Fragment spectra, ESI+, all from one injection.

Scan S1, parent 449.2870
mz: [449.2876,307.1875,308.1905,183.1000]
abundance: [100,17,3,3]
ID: Tentative composition C24H42NaO6+. RT 10.9 min.

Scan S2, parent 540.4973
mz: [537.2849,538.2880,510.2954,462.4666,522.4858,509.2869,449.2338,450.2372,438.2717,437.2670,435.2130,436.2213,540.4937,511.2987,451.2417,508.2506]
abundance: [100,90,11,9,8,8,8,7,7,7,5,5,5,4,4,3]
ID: Tentative composition C33H66NO4+. This scan alone may not settle the call. Some main peaks are unassigned, so the spectrum may be mixed. RT 10.5 min.

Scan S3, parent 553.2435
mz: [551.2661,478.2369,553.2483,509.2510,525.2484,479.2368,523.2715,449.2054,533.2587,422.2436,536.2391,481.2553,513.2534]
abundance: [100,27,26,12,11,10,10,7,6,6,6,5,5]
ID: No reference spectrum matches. No confident formula. Precursor loses CO to 525.2484, CO2 to 509.2510. RT 9.6 min.

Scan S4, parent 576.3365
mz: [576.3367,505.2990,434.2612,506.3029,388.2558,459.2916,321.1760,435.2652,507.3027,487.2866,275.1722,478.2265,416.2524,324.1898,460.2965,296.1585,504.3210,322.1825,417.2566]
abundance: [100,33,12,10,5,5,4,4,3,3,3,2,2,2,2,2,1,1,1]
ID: C27H47N5NaO7+; most likely C27H47N5O7 as [M+Na]+. No structure assigned. RT 6.5 min.
Assigned peaks: 478.2265 C20H33N5NaO7+ loss of C7H14; 504.3210 C26H42N5O5+ loss of CH5NaO2; 576.3367 C27H47N5NaO7+ precursor
Ranked candidates for C27H47N5O7 [M+Na]+: CC(C)CC1NC(=O)C(CC(C)C)N(C)C(=O)C(C)NC(=O)C(C(C)C)OC(=O)C(C)NC(=O)C(C)NC1=O (in silico): 0.07; CCCCCC1CC(=O)NCC(=O)NC(C(C)C)C(=O)NC(CC(C)C)C(=O)NC(C)C(=O)NC(C)C(=O)O1 (in silico): 0.03; other: 0.90

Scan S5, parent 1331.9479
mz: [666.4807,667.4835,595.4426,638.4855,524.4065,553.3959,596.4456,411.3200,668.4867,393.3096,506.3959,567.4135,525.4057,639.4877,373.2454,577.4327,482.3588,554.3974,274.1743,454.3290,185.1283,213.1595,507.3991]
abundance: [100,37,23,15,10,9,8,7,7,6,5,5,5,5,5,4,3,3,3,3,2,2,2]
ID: Ion formula C70H127N10O14+; adduct and structure open. Another ion of the same compound would help confirm this. Some main peaks are unassigned, so the spectrum may be mixed. RT 9.1 min.

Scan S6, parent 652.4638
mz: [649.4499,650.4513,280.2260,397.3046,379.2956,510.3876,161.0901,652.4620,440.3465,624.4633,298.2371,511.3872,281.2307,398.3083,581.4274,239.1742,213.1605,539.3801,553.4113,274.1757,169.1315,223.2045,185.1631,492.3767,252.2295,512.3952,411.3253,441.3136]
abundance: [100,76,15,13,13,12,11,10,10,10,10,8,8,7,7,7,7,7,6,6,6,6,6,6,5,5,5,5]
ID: Tentative composition C34H62N5O7+. RT 8.9 min.

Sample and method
Study organism: Homo sapiens
Acquired on: maXis
Data set: Mattress Dust
Keywords: asthma
MassIVE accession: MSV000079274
